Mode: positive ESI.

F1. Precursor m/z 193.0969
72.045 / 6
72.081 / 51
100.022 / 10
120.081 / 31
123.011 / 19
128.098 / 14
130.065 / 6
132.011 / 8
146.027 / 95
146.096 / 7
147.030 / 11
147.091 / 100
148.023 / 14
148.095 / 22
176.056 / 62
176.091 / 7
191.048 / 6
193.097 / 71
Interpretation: Mass differences fit CH2O2 to 147.091. Tentative composition C10H13N2O2+. Eluted at 5.5 min. CE 30.

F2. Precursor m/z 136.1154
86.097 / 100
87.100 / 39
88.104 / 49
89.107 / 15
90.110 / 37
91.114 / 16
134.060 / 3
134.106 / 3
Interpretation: Mass differences fit CH2O2 to 90.110. No confident formula. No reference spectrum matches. Eluted at 5.5 min. CE 30.

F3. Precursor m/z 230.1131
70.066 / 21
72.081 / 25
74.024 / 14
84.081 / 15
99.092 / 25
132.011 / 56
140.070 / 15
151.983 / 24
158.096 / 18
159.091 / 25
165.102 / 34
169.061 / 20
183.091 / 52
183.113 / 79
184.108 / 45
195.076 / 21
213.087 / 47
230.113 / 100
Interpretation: Mass differences fit NH3 to 213.087, H2O + NH3 to 195.076, CH2O2 to 184.108. Tentative composition C9H16N3O4+. A better scan would help confirm this. Eluted at 5.5 min. CE 30.

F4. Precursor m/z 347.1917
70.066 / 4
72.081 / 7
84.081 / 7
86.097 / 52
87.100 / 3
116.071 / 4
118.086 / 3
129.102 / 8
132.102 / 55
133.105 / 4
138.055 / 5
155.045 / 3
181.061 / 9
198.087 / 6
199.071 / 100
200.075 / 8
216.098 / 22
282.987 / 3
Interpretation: Tentative composition C14H27N4O6+. Eluted at 5.5 min. CE 30.

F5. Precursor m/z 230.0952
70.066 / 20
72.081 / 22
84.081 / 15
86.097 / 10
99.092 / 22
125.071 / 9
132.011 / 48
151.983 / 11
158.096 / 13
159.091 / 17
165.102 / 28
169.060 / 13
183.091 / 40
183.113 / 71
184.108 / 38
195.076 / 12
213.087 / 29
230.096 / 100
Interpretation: By mass alone: 99.092 C5H11N2+, 72.081 C4H10N+, 70.066 C4H8N+. Often a marker: 70.066 (proline immonium); isomers are possible. No confident formula. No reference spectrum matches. The spectrum may be mixed. Eluted at 5.6 min. CE 30.

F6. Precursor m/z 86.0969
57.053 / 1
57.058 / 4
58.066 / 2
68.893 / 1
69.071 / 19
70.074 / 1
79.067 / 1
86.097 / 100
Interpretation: Mass differences fit NH3 to 69.071. By mass alone: 69.071 C5H9+. No confident formula. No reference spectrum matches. Eluted at 5.6 min. CE 30.

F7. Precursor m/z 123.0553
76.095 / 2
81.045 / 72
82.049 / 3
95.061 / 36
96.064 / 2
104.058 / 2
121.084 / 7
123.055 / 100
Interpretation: Mass differences fit CO to 95.061, C2H2O to 81.045. Likely formula C6H6N2O ([M+H]+, ion C6H7N2O+). Eluted at 5.6 min. CE 30.
Chance of each structure: 2-Acetylpyrazine, CC(=O)c1cnccn1 as [M+H]+ (0.30) | imidazole propionate, O=C(O)CCc1c[nH]cn1 as [M+H-H2O]+ (0.07) | not listed (0.63)

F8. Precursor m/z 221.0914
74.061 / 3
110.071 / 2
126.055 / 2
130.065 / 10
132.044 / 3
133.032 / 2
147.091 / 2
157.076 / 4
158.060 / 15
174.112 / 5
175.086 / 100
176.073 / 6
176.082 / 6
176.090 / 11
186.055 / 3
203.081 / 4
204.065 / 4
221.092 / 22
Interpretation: Mass differences fit CH2O2 to 175.086. Tentatively Oxindolylalanine, NC(CC1C(=O)Nc2ccccc21)C(=O)O (C11H12N2O3, [M+H]+). Eluted at 5.6 min. CE 30.
Chance of each structure for C11H12N2O3 [M+H]+: Oxindolylalanine, NC(CC1C(=O)Nc2ccccc21)C(=O)O (0.61) | O=C(O)C1CC2c3ccccc3NOC2N1 (0.04) | 2-(3-amino-2-oxo-3,4-dihydro-1H-quinolin-4-yl)acetic acid, NC1C(=O)Nc2ccccc2C1CC(=O)O (0.04) | O=C(O)C1CC2(O)c3ccccc3NC2N1 (0.03) | not listed (0.28)

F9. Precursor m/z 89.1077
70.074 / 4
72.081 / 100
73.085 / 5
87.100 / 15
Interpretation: Mass differences fit NH3 to 72.081. Likely formula C4H12N2 ([M+H]+, ion C4H13N2+). Eluted at 5.6 min. CE 30.
Chance of each structure for C4H12N2 [M+H]+: Putrescine, NCCCCN (0.11) | 1,1-Dimethylethylenediamine, CN(C)CCN (0.05) | N-Ethylethylenediamine, CCNCCN (0.03) | not listed (0.81)

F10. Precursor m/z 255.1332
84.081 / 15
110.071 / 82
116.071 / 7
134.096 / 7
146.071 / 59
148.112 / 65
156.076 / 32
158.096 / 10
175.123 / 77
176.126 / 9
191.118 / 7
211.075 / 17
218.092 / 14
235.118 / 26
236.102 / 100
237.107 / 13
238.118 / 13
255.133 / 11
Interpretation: Tentative composition C12H19N2O4+. This ion alone may not settle the call. Eluted at 5.6 min. CE 30.

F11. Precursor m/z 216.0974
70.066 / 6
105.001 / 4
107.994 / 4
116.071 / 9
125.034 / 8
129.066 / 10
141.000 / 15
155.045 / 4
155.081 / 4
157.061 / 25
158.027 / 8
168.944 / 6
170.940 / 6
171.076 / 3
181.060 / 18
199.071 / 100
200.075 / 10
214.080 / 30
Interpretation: Mass differences fit NH3 to 199.071, H2O + NH3 to 181.060. Likely formula C8H13N3O4 ([M+H]+, ion C8H14N3O4+). Eluted at 5.6 min. CE 30.

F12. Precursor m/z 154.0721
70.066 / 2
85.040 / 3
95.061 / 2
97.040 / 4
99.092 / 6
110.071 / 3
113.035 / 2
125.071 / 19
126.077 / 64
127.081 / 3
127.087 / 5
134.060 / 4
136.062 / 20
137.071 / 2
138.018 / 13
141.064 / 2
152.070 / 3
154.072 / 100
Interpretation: Mass differences fit H2O to 136.062, CO to 126.077. Tentative composition C5H8N5O+. The call may need more than this one scan. Eluted at 5.6 min. CE 30.
Chance of each structure for C5H7N5O [M+H]+: Nc1ncnc(N)c1NC=O (0.49) | not listed (0.51)

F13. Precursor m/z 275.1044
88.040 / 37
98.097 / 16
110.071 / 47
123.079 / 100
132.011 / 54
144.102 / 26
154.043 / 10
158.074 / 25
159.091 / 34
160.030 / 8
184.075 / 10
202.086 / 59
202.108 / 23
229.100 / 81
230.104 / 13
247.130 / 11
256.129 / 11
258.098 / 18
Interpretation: Mass differences fit CH2O2 to 229.100. By mass alone: 159.091 C10H11N2+, 110.071 C5H8N3+, 88.040 C3H6NO2+. Often a marker: 159.091 (tryptophan immonium), 110.071 (histidine immonium); isomers are possible. No confident formula. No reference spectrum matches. The spectrum may be mixed. Eluted at 5.6 min. CE 30.

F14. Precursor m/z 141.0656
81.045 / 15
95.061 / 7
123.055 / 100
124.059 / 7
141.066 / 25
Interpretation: Mass differences fit H2O to 123.055, C2H4O2 to 81.045. Tentatively imidazole propionate, O=C(O)CCc1c[nH]cn1 (C6H8N2O2, [M+H]+). Eluted at 5.7 min. CE 30.
Chance of each structure for C6H8N2O2 [M+H]+: imidazole propionate, O=C(O)CCc1c[nH]cn1 (0.53) | 2-(1,2-dihydropyrazin-2-yl)acetic acid, O=C(O)CC1C=NC=CN1 (0.05) | not listed (0.42)

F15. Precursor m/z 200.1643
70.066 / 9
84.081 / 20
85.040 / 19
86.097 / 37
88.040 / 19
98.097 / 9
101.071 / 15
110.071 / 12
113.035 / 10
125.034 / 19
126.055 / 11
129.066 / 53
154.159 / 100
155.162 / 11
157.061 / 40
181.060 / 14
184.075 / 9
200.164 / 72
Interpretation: Mass differences fit CH2O2 to 154.159. Likely formula C11H21NO2 ([M+H]+, ion C11H22NO2+). Eluted at 5.7 min. CE 30.

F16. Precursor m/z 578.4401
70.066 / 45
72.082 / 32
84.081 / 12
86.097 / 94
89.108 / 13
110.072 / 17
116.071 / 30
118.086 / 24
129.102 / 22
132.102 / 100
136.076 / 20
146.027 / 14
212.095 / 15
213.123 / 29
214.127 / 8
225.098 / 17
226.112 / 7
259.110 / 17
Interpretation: By mass alone: 132.102 C6H14NO2+, 86.097 C5H12N+, 70.066 C4H8N+. Often a marker: 86.097 (leucine or isoleucine immonium), 70.066 (proline immonium); isomers are possible. No confident formula. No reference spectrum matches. Eluted at 5.7 min. CE 30.

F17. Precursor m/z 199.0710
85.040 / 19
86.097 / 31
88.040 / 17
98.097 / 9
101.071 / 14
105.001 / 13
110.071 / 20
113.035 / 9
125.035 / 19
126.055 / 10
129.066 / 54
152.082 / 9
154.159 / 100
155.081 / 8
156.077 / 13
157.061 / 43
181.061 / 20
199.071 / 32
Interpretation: Mass differences fit H2O to 181.061, C2H2O to 157.061. Ion formula C8H11N2O4+; adduct and structure open. Eluted at 5.7 min. CE 30.

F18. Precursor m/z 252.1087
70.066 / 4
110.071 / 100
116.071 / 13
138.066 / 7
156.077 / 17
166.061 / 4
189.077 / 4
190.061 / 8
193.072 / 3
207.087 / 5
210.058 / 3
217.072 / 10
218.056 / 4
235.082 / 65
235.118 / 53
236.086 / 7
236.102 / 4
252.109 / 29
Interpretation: Mass differences fit NH3 to 235.082, H2O + NH3 to 217.072. Likely formula C10H13N5O3 ([M+H]+, ion C10H14N5O3+). Eluted at 5.7 min. CE 30.
Chance of each structure: NC(=O)CC1NC(=O)C(Cc2cnc[nH]2)NC1=O as [M+H]+ (in silico) (0.20) | Asparaginyl-Histidine, NC(=O)CC(N)C(=O)NC(Cc1c[nH]cn1)C(=O)O as [M+H-H2O]+ (0.04) | not listed (0.76)

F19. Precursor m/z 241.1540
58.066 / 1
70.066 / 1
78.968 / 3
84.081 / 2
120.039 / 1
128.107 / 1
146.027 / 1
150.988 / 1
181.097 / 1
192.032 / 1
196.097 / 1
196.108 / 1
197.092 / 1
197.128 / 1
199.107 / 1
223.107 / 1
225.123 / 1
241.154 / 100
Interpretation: Mass differences fit C3H6 to 199.107, C2H7N to 196.097. Tentative composition C12H21N2O3+. A better scan would help confirm this. Eluted at 5.7 min. CE 30.

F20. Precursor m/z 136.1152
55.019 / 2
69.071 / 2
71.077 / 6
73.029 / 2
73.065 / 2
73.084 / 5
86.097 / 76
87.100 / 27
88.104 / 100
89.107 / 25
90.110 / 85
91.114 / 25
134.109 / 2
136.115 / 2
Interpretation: Mass differences fit CH2O2 to 90.110. No confident formula. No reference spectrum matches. Eluted at 5.7 min. CE 30.

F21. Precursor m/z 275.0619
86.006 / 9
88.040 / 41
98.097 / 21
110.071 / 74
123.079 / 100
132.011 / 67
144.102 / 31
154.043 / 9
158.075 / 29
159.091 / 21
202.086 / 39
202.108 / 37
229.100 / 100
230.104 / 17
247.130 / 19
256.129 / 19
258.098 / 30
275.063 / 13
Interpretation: Tentative composition C9H15N4O2S2+. The spectrum may be mixed. Eluted at 5.7 min. CE 30.
Chance of each structure for C9H14N4O2S2 [M+H]+: Cc1ncc(CSSCC(N)C(=O)O)c(N)n1 (in silico) (0.12) | not listed (0.88)

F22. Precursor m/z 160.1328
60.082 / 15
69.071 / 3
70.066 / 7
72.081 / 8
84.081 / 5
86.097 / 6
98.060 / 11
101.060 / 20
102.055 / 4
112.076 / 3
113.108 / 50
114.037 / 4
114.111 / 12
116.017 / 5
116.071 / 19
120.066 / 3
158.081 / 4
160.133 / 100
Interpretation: Mass differences fit C3H9N to 101.060. Ion formula C8H18NO2+; adduct and structure open. Eluted at 5.7 min. CE 30.

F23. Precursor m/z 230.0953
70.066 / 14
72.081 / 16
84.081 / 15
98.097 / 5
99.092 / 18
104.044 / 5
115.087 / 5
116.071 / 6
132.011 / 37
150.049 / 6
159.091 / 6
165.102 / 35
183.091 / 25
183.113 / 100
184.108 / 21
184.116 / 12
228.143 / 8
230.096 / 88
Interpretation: By mass alone: 99.092 C5H11N2+, 84.081 C5H10N+, 72.081 C4H10N+. Often a marker: 84.081 (lysine or pipecolate immonium); isomers are possible. Ranked ion formulas (unconfirmed): C9H16N3O2S+ 0.48. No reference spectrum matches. Eluted at 5.7 min. CE 30.

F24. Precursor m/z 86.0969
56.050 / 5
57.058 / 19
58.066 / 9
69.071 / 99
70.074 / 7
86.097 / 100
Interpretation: Mass differences fit NH3 to 69.071. By mass alone: 69.071 C5H9+. No confident formula. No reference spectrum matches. Eluted at 5.8 min. CE 30.

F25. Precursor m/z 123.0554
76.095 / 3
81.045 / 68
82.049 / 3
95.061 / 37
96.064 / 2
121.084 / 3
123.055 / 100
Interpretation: Mass differences fit CO to 95.061, C2H2O to 81.045. Likely formula C6H6N2O ([M+H]+, ion C6H7N2O+). Eluted at 5.8 min. CE 30.
Chance of each structure: 2-Acetylpyrazine, CC(=O)c1cnccn1 as [M+H]+ (0.30) | imidazole propionate, O=C(O)CCc1c[nH]cn1 as [M+H-H2O]+ (0.07) | not listed (0.63)

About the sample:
Sample origin: Mus musculus gut microbiota
Instrument: Thermo Q Exactive Orbitrap
Treatment: 13C-cellulose
Method: HILIC positive mode
Dose: 4 g/L
Material: culture medium of fecal microbiota
Time: 24 h
Sample: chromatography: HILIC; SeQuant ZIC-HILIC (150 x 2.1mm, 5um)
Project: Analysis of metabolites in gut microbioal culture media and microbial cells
